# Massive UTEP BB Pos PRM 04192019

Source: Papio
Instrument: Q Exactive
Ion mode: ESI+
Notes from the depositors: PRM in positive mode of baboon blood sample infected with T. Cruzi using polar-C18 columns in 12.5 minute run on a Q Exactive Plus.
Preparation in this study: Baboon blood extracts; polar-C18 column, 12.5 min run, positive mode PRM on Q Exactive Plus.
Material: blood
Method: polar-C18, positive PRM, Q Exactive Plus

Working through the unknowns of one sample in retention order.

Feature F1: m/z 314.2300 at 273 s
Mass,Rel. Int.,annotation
314.232,46.9,C17H32NO4+ (precursor)
296.187,6.4,
268.190,16.1,C15H26NO3+ (loss of C2H6O)
255.159,5.5,C14H23O4+ (loss of C3H9N)
93.070,4.8,C7H9+
91.055,5.4,C7H7+
85.029,100.0,C4H5O2+
81.071,5.5,C6H9+
69.071,8.4,C5H9+
60.082,6.9,C3H10N+
Assignment: Ion formula probably C17H32NO4+. Confidence 0.76.

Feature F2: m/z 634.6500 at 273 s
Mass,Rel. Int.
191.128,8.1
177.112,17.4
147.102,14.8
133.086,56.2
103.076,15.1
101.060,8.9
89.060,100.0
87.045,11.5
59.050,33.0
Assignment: By mass alone: 89.060 C4H9O2+, 87.045 C4H7O2+, 59.050 C3H7O+. Commonly read as 89.060 (polyethylene glycol unit), though other structures fit.

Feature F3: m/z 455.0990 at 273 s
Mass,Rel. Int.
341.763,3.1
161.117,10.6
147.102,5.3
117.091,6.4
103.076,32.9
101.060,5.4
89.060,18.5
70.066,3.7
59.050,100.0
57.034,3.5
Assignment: By mass alone: 89.060 C4H9O2+, 59.050 C3H7O+. Commonly read as 89.060 (polyethylene glycol unit), though other structures fit.

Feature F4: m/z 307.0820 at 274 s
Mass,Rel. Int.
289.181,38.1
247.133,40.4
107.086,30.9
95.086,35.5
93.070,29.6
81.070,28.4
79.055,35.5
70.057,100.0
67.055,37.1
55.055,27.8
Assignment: By mass alone: 107.086 C8H11+, 95.086 C7H11+, 93.070 C7H9+, 81.070 C6H9+, 79.055 C6H7+, 67.055 C5H7+, 55.055 C4H7+.

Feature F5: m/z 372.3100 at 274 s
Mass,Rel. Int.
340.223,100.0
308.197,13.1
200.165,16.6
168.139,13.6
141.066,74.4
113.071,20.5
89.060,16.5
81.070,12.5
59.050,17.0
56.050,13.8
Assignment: Ion formula probably C21H42NO4+. This scan alone may not settle the call.

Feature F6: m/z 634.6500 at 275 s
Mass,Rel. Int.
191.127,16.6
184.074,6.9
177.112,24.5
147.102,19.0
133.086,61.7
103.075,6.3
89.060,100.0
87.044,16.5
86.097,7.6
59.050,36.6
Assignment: By mass alone: 89.060 C4H9O2+, 87.044 C4H7O2+, 86.097 C5H12N+, 59.050 C3H7O+. Commonly read as 89.060 (polyethylene glycol unit), though other structures fit.

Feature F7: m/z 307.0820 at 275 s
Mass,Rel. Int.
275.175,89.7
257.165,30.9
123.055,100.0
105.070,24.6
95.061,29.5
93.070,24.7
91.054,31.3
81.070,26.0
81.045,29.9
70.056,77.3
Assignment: Ion formula probably C16H11N4O3+. The call may need more than this one scan.

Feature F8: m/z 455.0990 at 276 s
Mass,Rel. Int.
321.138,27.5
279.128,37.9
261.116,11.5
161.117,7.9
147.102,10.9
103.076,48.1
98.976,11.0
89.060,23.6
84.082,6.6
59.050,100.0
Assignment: By mass alone: 89.060 C4H9O2+, 84.082 C5H10N+, 59.050 C3H7O+. Commonly read as 89.060 (polyethylene glycol unit), though other structures fit.

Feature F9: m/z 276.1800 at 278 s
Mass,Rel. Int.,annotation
226.893,7.5,
176.143,100.0,C12H18N+ (loss of CH8O5)
121.904,5.9,
119.073,10.5,
118.065,7.9,C8H8N+ (loss of C5H18O5)
72.938,5.1,
70.025,25.4,
57.071,6.7,C4H9+
56.965,6.2,
55.935,5.6,
Assignment: Ion formula probably C13H26NO5+. This scan alone may not settle the call. Confidence 0.85.

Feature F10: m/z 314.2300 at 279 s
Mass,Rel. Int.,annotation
314.232,43.9,C17H32NO4+ (precursor)
166.123,100.0,C10H16NO+ (loss of C7H16O3)
131.049,39.5,C9H7O+ (loss of C8H25NO3)
107.049,51.4,C7H7O+
103.055,88.3,C8H7+
85.029,90.2,C4H5O2+
84.960,11.8,
81.070,13.6,C6H9+
79.055,35.6,C6H7+
70.066,23.4,C4H8N+
Assignment: Ion formula probably C17H32NO4+. This scan alone may not settle the call. Confidence 0.58.

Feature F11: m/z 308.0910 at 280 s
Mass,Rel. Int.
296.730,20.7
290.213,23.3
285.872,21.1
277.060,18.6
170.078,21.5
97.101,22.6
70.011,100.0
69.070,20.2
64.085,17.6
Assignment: By mass alone: 97.101 C7H13+, 69.070 C5H9+.

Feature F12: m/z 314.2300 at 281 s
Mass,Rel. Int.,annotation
314.232,37.1,C17H32NO4+ (precursor)
291.073,26.6,
273.063,24.3,
212.201,21.9,C13H26NO+ (loss of C4H6O3)
166.122,31.4,C10H16NO+ (loss of C7H16O3)
131.000,25.4,
107.050,22.4,C7H7O+
103.055,36.8,C8H7+
85.029,100.0,C4H5O2+
70.066,30.3,C4H8N+
Assignment: Ion formula probably C17H32NO4+. Confidence 0.64.

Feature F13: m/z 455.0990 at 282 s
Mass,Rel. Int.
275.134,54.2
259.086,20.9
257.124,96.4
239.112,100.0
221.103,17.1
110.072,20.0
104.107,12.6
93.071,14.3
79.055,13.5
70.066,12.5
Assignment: By mass alone: 104.107 C5H14NO+, 93.071 C7H9+, 79.055 C6H7+, 70.066 C4H8N+. Tentative formulas, best first: C17H20N4O9P+ 0.10.

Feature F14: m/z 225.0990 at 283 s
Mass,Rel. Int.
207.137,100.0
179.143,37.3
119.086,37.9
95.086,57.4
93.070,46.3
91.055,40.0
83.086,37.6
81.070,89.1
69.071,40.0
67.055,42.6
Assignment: By mass alone: 119.086 C9H11+, 95.086 C7H11+, 93.070 C7H9+, 91.055 C7H7+, 83.086 C6H11+, 81.070 C6H9+, 69.071 C5H9+, 67.055 C5H7+. Commonly read as 91.055 (benzyl or tropylium), though other structures fit.

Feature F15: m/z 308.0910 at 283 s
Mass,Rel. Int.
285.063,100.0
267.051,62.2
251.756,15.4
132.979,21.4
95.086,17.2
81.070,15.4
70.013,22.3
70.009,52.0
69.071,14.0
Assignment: By mass alone: 95.086 C7H11+, 81.070 C6H9+, 69.071 C5H9+.
